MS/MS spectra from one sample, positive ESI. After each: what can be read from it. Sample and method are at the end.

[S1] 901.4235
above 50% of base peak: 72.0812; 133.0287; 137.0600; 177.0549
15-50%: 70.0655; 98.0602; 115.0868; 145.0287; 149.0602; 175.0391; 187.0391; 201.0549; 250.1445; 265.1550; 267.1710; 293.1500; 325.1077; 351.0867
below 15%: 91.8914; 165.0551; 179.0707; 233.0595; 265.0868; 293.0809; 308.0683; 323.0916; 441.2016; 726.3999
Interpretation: By mass alone: 137.0600 C8H9O2+, 115.0868 C5H11N2O+, 98.0602 C5H8NO+, 72.0812 C4H10N+, 70.0655 C4H8N+. No formula scored well. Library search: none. Eluted at 201 s.

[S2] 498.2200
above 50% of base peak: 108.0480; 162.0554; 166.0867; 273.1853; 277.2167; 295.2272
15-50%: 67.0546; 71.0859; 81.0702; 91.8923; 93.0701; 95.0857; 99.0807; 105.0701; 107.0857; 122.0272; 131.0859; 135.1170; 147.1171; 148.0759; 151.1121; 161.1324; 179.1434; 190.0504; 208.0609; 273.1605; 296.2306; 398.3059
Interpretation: Candidate ion formulas, none certain: C21H40NO8S2+ (100% of fragment height). Under C21H40NO8S2+: main product ions: 295.2272 C18H31O3+, 277.2167 C18H29O2+, 273.1853 C18H25O2+, 208.0609 C10H10NO4+, 190.0504 C10H8NO3+, 179.1434 C12H19O+, 166.0867 C9H12NO2+, 162.0554 C9H8NO2+, 161.1324 C12H17+, 151.1121 C10H15O+, 147.1171 C11H15+, 135.1170 C10H15+, 131.0859 C10H11+, 107.0857 C8H11+, 105.0701 C8H9+, 99.0807 C6H11O+, 95.0857 C7H11+, 93.0701 C7H9+, 81.0702 C6H9+, 71.0859 C5H11+, 67.0546 C5H7+. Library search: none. Eluted at 201 s.

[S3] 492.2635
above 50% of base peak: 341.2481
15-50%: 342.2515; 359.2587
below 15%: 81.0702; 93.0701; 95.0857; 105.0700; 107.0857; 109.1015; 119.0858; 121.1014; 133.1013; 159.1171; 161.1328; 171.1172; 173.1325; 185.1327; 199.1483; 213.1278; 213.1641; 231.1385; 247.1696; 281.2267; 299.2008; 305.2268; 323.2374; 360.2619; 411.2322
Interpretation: Likely formula C23H38O8S ([M+NH4]+, ion C23H42NO8S+). Eluted at 201 s.

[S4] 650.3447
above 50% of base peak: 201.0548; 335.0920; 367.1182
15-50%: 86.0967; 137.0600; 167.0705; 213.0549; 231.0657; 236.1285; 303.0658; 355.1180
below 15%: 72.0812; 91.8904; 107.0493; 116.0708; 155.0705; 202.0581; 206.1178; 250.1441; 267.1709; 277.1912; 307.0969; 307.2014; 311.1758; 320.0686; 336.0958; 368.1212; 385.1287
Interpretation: By mass alone: 167.0705 C9H11O3+, 155.0705 C8H11O3+, 137.0600 C8H9O2+, 116.0708 C5H10NO2+, 107.0493 C7H7O+, 86.0967 C5H12N+, 72.0812 C4H10N+. Candidate ion formulas, none certain: C36H48N3O8+ (100% of fragment height). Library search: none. Eluted at 202 s.

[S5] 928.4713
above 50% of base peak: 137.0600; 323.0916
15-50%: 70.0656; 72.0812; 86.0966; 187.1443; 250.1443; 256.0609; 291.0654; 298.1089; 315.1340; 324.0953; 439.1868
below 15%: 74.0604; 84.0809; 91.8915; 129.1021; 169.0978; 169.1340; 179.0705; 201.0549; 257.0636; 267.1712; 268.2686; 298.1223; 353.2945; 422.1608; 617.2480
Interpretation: By mass alone: 169.1340 C9H17N2O+, 169.0978 C8H13N2O2+, 137.0600 C8H9O2+, 129.1021 C6H13N2O+, 86.0966 C5H12N+, 84.0809 C5H10N+, 74.0604 C3H8NO+, 72.0812 C4H10N+, 70.0656 C4H8N+. No formula scored well. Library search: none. Eluted at 202 s.

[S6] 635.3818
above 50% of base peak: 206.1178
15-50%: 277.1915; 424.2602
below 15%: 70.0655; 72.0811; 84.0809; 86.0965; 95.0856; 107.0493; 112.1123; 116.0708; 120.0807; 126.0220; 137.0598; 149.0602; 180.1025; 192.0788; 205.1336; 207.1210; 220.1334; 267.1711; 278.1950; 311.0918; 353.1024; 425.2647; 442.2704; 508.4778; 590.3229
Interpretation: By mass alone: 116.0708 C5H10NO2+, 107.0493 C7H7O+, 86.0965 C5H12N+, 72.0811 C4H10N+. Candidate ion formulas, none certain: C36H51N4O6+ (94% of fragment height). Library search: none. Eluted at 202 s.

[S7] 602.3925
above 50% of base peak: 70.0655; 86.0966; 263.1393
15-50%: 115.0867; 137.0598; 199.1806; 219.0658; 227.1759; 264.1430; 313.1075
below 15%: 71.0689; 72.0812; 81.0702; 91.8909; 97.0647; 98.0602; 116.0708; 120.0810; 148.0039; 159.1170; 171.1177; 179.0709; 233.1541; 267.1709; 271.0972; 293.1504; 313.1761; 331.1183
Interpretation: Likely formula C32H51N5O6 ([M+H]+, ion C32H52N5O6+). Eluted at 204 s.
Structure candidates for C32H51N5O6 [M+H]+, most likely first: CCC(C)C(N)C(=O)NC(C(=O)NC(C(=O)N1CCCC1C(=O)NC(Cc1ccccc1)C(=O)O)C(C)CC)C(C)CC (in silico) (0.06) | CCCCCCCC(=O)NC(CCN)C(=O)NC(CC(C)C)C(=O)N1CCCC1C(=O)NC(Cc1ccccc1)C(=O)O (in silico) (0.04) | other (0.90)
Peak assignments: 331.1183 = C18H19O6+ | 313.1761 = C15H25N2O5+ | 313.1075 = C18H17O5+ | 293.1504 = C15H21N2O4+ | 271.0972 = C16H15O4+ | 267.1709 = C14H23N2O3+ | 263.1393 = C14H19N2O3+ | 233.1541 = C15H21O2+ | 227.1759 = C12H23N2O2+ | 219.0658 = C12H11O4+ | 199.1806 = C11H23N2O+ | 179.0709 = C10H11O3+ | 171.1177 = C13H15+ | 159.1170 = C12H15+ | 137.0598 = C8H9O2+ | 120.0810 = C8H10N+ | 116.0708 = C5H10NO2+ | 115.0867 = C5H11N2O+ | 98.0602 = C5H8NO+ | 97.0647 = C6H9O+ | 86.0966 = C5H12N+ | 81.0702 = C6H9+ | 72.0812 = C4H10N+ | 70.0655 = C4H8N+

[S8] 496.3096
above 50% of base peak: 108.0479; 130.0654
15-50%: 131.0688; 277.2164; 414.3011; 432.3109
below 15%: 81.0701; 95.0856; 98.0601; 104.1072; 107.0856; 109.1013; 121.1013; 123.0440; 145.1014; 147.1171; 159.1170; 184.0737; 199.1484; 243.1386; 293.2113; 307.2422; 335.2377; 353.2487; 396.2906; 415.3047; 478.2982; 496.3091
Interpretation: The ion is C27H46NO5S+. Class: Steroids and steroid derivatives. A better scan would help confirm this. Eluted at 204 s.
Peak assignments: 496.3091 = precursor | 478.2982 = C27H44NO4S+ loss of H2O | 432.3109 = C26H42NO4+ loss of CH4OS | 414.3011 = C26H40NO3+ loss of CH6O2S | 396.2906 = C26H38NO2+ | 353.2487 = C24H33O2+ | 335.2377 = C24H31O+ | 293.2113 = C18H29O3+ | 277.2164 = C18H29O2+ | 243.1386 = C16H19O2+ | 199.1484 = C15H19+ | 184.0737 = C9H12O4+• | 159.1170 = C12H15+ | 147.1171 = C11H15+ | 145.1014 = C11H13+ | 130.0654 = C9H8N+ | 123.0440 = C7H7O2+ | 109.1013 = C8H13+ | 108.0479 = C3H10NOS+ | 107.0856 = C8H11+ | 104.1072 = C5H14NO+ | 98.0601 = C5H8NO+ | 95.0856 = C7H11+ | 81.0701 = C6H9+

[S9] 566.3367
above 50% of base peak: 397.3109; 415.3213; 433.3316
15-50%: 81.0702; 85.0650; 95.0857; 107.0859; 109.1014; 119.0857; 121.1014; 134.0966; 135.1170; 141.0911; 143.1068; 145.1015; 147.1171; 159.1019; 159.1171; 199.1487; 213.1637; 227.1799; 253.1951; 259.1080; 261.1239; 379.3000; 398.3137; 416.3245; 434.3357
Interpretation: Ion formula probably C27H52NO9S+. Class: Steroids and steroid derivatives. Eluted at 205 s.
Peak assignments: 253.1951 = C19H25+ | 227.1799 = C17H23+ | 213.1637 = C16H21+ | 199.1487 = C15H19+ | 159.1171 = C12H15+ | 159.1019 = C8H15O3+ | 147.1171 = C11H15+ | 145.1015 = C11H13+ | 143.1068 = C8H15O2+ | 141.0911 = C8H13O2+ | 135.1170 = C10H15+ | 119.0857 = C9H11+ | 109.1014 = C8H13+ | 107.0859 = C8H11+ | 95.0857 = C7H11+ | 85.0650 = C5H9O+ | 81.0702 = C6H9+

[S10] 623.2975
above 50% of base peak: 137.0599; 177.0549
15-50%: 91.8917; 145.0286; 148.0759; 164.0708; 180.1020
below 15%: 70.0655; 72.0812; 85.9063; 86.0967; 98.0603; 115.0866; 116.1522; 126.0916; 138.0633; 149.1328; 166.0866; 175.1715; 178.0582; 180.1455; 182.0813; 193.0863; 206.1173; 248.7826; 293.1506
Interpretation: By mass alone: 166.0866 C9H12NO2+, 149.1328 C11H17+, 137.0599 C8H9O2+, 126.0916 C7H12NO+, 115.0866 C5H11N2O+, 98.0603 C5H8NO+, 86.0967 C5H12N+, 72.0812 C4H10N+, 70.0655 C4H8N+. Candidate ion formulas, none certain: C34H43N2O9+ (95% of fragment height). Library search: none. Eluted at 206 s.

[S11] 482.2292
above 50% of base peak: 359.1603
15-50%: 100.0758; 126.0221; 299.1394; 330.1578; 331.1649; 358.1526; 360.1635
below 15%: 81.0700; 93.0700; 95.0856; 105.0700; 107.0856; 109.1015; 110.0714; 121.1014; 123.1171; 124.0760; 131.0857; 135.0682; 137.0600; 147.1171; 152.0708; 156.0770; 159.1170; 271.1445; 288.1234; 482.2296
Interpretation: Likely formula C26H31N3O6 ([M+H]+, ion C26H32N3O6+). Class: Tetrapyrroles and derivatives. A better scan would help confirm this. Eluted at 208 s.
Peak assignments: 482.2296 = precursor | 359.1603 = C19H23N2O5+ | 358.1526 = C19H22N2O5+• | 331.1649 = C18H23N2O4+ | 330.1578 = C18H22N2O4+• | 299.1394 = C17H19N2O3+ | 288.1234 = C16H18NO4+ | 271.1445 = C16H19N2O2+ | 159.1170 = C12H15+ | 156.0770 = C6H10N3O2+ | 152.0708 = C8H10NO2+ | 147.1171 = C11H15+ | 137.0600 = C8H9O2+ | 131.0857 = C10H11+ | 124.0760 = C7H10NO+ | 123.1171 = C9H15+ | 110.0714 = C5H8N3+ | 109.1015 = C8H13+ | 107.0856 = C8H11+ | 105.0700 = C8H9+ | 100.0758 = C5H10NO+ | 95.0856 = C7H11+ | 93.0700 = C7H9+ | 81.0700 = C6H9+

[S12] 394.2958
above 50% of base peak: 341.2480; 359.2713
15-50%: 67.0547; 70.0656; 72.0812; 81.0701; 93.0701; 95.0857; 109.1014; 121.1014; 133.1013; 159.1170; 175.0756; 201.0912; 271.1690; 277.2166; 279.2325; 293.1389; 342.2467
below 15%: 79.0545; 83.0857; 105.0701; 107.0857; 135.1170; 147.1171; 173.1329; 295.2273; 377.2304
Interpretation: Ion formula probably C23H40NO4+. Eluted at 208 s.
Peak assignments: 341.2480 = C23H33O2+ loss of 2 H2O + NH3 | 295.2273 = C18H31O3+ loss of C5H9NO | 279.2325 = C18H31O2+ | 277.2166 = C18H29O2+ | 201.0912 = C13H13O2+ | 175.0756 = C11H11O2+ | 173.1329 = C13H17+ | 159.1170 = C12H15+ | 147.1171 = C11H15+ | 135.1170 = C10H15+ | 133.1013 = C10H13+ | 109.1014 = C8H13+ | 107.0857 = C8H11+ | 105.0701 = C8H9+ | 95.0857 = C7H11+ | 93.0701 = C7H9+ | 83.0857 = C6H11+ | 81.0701 = C6H9+ | 79.0545 = C6H7+ | 67.0547 = C5H7+

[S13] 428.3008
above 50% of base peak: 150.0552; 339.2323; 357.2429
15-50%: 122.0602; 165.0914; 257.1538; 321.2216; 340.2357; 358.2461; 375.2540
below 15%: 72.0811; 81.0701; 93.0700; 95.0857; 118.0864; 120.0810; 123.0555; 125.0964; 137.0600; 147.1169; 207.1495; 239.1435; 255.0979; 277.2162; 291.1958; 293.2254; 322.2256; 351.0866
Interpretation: Ion formula probably C23H42NO6+. Eluted at 209 s.
Peak assignments: 375.2540 = C23H35O4+ loss of 2 H2O + NH3 | 357.2429 = C23H33O3+ loss of H9NO3 | 339.2323 = C23H31O2+ loss of H11NO4 | 277.2162 = C18H29O2+ | 165.0914 = C10H13O2+ | 150.0552 = C8H8NO2+ | 147.1169 = C11H15+ | 137.0600 = C8H9O2+ | 125.0964 = C8H13O+ | 122.0602 = C7H8NO+ | 120.0810 = C8H10N+ | 118.0864 = C5H12NO2+ | 95.0857 = C7H11+ | 93.0700 = C7H9+ | 81.0701 = C6H9+ | 72.0811 = C4H10N+

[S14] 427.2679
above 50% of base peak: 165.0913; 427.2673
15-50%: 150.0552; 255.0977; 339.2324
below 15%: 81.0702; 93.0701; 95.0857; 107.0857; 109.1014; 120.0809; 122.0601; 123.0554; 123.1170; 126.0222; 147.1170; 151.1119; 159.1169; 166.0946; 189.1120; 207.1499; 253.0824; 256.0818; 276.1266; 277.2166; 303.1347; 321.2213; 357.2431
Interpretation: By mass alone: 165.0913 C10H13O2+, 151.1119 C10H15O+, 123.1170 C9H15+, 123.0554 C6H7N2O+, 122.0601 C7H8NO+, 120.0809 C8H10N+, 109.1014 C8H13+, 107.0857 C8H11+, 95.0857 C7H11+, 93.0701 C7H9+, 81.0702 C6H9+. No formula scored well. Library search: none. Eluted at 210 s.

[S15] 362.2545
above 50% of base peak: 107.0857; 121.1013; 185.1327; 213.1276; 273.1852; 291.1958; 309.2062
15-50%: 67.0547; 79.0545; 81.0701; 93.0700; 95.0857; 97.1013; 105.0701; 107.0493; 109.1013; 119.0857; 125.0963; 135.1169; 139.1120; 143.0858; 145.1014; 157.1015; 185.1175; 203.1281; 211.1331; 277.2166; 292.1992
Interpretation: Likely formula C18H32O6 ([M+NH4]+, ion C18H36NO6+). Eluted at 210 s.
Structure candidates for C18H32O6 [M+NH4]+, most likely first: FA 18:2+4O, CCC(O)C1CC(O)C(C=CC(O)CCCCCCCC(=O)O)O1 (0.05) | delta10-13-PhytoF, CCC1OC(C(O)C=CC(O)CCCCCCCC(=O)O)CC1O (0.05) | delta14-10-PhytoF, CCC(O)C=CC1OC(C(O)CCCCCCCC(=O)O)CC1O (0.03) | other (0.87)
Peak assignments: 309.2062 = C18H29O4+ loss of 2 H2O + NH3 | 291.1958 = C18H27O3+ loss of H9NO3 | 273.1852 = C18H25O2+ loss of H11NO4 | 203.1281 = C10H19O4+ | 185.1327 = C14H17+ | 185.1175 = C10H17O3+ | 157.1015 = C12H13+ | 145.1014 = C11H13+ | 143.0858 = C11H11+ | 139.1120 = C9H15O+ | 135.1169 = C10H15+ | 125.0963 = C8H13O+ | 119.0857 = C9H11+ | 109.1013 = C8H13+ | 107.0857 = C8H11+ | 107.0493 = C7H7O+ | 105.0701 = C8H9+ | 97.1013 = C7H13+ | 95.0857 = C7H11+ | 93.0700 = C7H9+ | 81.0701 = C6H9+ | 79.0545 = C6H7+ | 67.0547 = C5H7+

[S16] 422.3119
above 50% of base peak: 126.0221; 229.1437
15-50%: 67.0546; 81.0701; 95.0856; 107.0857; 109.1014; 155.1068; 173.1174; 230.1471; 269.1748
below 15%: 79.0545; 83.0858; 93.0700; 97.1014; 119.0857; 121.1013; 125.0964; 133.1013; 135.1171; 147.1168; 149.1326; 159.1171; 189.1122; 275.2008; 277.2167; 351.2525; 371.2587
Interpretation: Likely the lipid MG 18:1;O3 (C21H40O7, [M+NH4]+). Eluted at 213 s.
Peak assignments: 277.2167 = C18H29O2+ | 275.2008 = C18H27O2+ | 229.1437 = C12H21O4+ | 189.1122 = C9H17O4+ | 173.1174 = C9H17O3+ | 159.1171 = C12H15+ | 155.1068 = C9H15O2+ | 149.1326 = C11H17+ | 147.1168 = C11H15+ | 135.1171 = C10H15+ | 133.1013 = C10H13+ | 125.0964 = C8H13O+ | 119.0857 = C9H11+ | 109.1014 = C8H13+ | 107.0857 = C8H11+ | 97.1014 = C7H13+ | 95.0856 = C7H11+ | 93.0700 = C7H9+ | 83.0858 = C6H11+ | 81.0701 = C6H9+ | 79.0545 = C6H7+ | 67.0546 = C5H7+

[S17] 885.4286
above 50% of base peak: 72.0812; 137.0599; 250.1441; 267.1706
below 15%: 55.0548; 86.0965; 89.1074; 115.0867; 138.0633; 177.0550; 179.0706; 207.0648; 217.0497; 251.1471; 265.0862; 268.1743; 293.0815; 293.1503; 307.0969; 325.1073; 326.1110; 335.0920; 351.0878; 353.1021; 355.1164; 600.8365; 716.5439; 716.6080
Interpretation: By mass alone: 137.0599 C8H9O2+, 115.0867 C5H11N2O+, 72.0812 C4H10N+. No formula scored well. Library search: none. Eluted at 213 s.

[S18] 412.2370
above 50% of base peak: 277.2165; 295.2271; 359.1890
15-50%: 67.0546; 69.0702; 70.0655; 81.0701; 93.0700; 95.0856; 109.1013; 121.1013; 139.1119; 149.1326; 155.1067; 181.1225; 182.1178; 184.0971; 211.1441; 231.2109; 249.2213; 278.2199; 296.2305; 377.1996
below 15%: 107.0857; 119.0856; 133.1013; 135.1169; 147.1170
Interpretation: The ion is C18H38NO7S+. Eluted at 214 s.
Peak assignments: 377.1996 = C18H33O6S+ loss of H2O + NH3 | 359.1890 = C18H31O5S+ loss of 2 H2O + NH3 | 249.2213 = C17H29O+ | 231.2109 = C17H27+ | 184.0971 = C9H14NO3+ | 182.1178 = C10H16NO2+ | 181.1225 = C11H17O2+ | 155.1067 = C9H15O2+ | 149.1326 = C11H17+ | 147.1170 = C11H15+ | 139.1119 = C9H15O+ | 135.1169 = C10H15+ | 133.1013 = C10H13+ | 119.0856 = C9H11+ | 109.1013 = C8H13+ | 107.0857 = C8H11+ | 95.0856 = C7H11+ | 93.0700 = C7H9+ | 81.0701 = C6H9+ | 69.0702 = C5H9+ | 67.0546 = C5H7+

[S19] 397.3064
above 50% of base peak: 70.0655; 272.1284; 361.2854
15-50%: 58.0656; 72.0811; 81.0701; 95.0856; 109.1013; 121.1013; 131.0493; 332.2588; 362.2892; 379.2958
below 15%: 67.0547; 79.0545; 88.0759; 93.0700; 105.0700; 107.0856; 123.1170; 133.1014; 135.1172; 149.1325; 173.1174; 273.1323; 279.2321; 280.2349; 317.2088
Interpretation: Likely formula C22H40N2O4 ([M+H]+, ion C22H41N2O4+). Eluted at 214 s.
Peak assignments: 379.2958 = C22H39N2O3+ loss of H2O | 361.2854 = C22H37N2O2+ loss of 2 H2O | 332.2588 = C21H34NO2+ loss of CH7NO2 | 279.2321 = C18H31O2+ | 173.1174 = C9H17O3+ | 149.1325 = C11H17+ | 135.1172 = C10H15+ | 133.1014 = C10H13+ | 131.0493 = C9H7O+ | 123.1170 = C9H15+ | 109.1013 = C8H13+ | 107.0856 = C8H11+ | 105.0700 = C8H9+ | 95.0856 = C7H11+ | 93.0700 = C7H9+ | 88.0759 = C4H10NO+ | 81.0701 = C6H9+ | 79.0545 = C6H7+ | 72.0811 = C4H10N+ | 70.0655 = C4H8N+ | 67.0547 = C5H7+ | 58.0656 = C3H8N+

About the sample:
Species: Mus musculus
Mass spectrometer: Q Exactive
Method: C18 positive mode DDA Q Exactive
Material: feces
Project: Maternal Infant Mouse Antibiotics
Tags: antibiotics, milk
